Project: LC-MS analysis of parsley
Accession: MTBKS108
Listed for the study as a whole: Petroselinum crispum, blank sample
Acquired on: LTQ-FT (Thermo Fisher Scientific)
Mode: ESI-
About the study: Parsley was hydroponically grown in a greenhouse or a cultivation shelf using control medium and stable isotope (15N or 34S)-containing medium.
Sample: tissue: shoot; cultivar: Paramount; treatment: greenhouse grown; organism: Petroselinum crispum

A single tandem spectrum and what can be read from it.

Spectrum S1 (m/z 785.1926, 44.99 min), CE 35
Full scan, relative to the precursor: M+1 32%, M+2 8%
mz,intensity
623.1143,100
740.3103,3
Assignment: The ion is C37H37O19-. A better scan would help confirm this.
